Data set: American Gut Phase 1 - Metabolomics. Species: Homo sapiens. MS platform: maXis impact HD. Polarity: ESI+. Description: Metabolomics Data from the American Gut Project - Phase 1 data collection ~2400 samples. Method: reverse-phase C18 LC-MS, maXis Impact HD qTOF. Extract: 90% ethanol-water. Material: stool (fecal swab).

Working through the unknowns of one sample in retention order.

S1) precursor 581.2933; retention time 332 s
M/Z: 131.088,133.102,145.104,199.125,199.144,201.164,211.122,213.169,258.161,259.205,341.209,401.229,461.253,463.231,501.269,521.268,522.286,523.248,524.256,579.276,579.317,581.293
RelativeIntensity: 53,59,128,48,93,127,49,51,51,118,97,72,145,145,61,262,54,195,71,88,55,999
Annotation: Losses from the precursor: C6H12O6 to 401.229. Tentative composition C28H46NaO11+. A better scan would help confirm this.

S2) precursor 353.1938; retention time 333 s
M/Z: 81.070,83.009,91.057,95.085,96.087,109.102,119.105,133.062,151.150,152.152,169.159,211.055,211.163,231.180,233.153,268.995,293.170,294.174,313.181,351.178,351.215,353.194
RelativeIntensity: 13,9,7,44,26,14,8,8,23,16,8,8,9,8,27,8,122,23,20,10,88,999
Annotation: The ion is C17H30NaO6+. A better scan would help confirm this.

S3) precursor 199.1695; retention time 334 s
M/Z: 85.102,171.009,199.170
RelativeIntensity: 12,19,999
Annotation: The ion is C12H23O2+. A better scan would help confirm this.

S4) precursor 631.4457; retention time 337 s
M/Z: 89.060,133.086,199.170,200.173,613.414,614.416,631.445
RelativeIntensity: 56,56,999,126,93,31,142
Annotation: Small ions: 89.060 C4H9O2+. Tentative formulas, best first: C40H59N2O4+, score 0.41.

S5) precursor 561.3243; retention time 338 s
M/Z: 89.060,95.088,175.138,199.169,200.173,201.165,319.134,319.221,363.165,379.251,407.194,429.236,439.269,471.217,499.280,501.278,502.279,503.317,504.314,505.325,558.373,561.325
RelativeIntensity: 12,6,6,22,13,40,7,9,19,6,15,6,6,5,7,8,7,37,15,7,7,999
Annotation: The ion is C26H50NaO11+. A better scan would help confirm this.

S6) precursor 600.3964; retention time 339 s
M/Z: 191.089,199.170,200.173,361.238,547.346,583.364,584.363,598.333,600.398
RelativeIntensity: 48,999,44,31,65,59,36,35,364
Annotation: Tentatively CCCCCCCCCC(=O)OCCOCCOCCOCCOCCOCCOCCOCCOCC(=O)O (C28H54O12, [M+NH4]+). A better scan would help confirm this.
Possible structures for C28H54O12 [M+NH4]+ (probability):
  65% CCCCCCCCCC(=O)OCCOCCOCCOCCOCCOCCOCCOCCOCC(=O)O
  35% none of these

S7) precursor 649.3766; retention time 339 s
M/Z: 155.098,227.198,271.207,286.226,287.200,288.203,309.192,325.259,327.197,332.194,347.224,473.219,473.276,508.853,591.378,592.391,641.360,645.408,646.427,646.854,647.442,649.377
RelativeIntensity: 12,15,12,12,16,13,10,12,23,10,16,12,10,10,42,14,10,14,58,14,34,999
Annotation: Tentative composition C30H58NaO13+. A better scan would help confirm this.

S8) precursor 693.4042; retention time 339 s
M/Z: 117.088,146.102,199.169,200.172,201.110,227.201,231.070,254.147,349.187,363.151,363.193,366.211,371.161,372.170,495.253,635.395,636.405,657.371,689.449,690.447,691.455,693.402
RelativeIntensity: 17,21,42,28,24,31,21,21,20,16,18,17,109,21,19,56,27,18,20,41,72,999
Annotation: Tentative composition C32H62NaO14+. This ion alone may not settle the call.

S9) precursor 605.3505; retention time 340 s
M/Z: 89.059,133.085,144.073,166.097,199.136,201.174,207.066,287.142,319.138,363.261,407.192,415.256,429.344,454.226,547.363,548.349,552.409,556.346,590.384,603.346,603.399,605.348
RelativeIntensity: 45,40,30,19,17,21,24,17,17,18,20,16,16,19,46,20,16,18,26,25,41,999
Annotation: The ion is C28H54NaO12+. A better scan would help confirm this.

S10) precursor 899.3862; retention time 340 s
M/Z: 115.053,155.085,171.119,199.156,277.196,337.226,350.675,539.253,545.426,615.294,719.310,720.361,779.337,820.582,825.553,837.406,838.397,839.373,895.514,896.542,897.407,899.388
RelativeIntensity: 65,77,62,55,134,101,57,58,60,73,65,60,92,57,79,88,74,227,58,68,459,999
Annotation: Tentative composition C41H64NaO20+. A better scan would help confirm this.

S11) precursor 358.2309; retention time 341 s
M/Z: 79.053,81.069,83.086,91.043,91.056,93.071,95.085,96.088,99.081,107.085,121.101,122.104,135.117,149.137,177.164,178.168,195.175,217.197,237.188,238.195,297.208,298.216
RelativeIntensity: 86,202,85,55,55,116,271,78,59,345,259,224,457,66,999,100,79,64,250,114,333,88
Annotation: Small ions: 135.117 C10H15+, 121.101 C9H13+, 107.085 C8H11+, 95.085 C7H11+, 81.069 C6H9+.

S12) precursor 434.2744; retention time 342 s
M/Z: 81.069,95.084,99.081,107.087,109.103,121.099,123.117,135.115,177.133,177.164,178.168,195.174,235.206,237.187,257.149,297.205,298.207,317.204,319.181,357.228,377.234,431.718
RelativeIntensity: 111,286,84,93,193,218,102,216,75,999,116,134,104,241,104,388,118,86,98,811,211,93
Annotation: The ion is C21H40NO8+. A better scan would help confirm this.

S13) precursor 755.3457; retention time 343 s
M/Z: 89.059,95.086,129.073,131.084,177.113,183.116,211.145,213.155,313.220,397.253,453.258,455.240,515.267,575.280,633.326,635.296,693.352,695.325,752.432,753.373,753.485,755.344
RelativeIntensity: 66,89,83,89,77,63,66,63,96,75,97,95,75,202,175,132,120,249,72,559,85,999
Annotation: Losses from the precursor: C2H4O2 to 695.325, C6H12O6 to 575.280. Tentative composition C35H56NaO16+. This ion alone may not settle the call.

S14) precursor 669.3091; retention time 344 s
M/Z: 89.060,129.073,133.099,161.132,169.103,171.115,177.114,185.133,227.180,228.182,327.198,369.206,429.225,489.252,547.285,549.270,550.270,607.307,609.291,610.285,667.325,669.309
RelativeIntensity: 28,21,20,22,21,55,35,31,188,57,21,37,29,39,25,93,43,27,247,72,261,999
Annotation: Tentative composition C31H50NaO14+.

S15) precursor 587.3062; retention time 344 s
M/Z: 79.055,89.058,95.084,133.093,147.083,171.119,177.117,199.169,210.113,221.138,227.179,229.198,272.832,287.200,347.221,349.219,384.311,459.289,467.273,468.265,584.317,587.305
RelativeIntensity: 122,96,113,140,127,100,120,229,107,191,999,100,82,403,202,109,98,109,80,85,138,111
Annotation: Tentative composition C29H47O12+. A better scan would help confirm this.
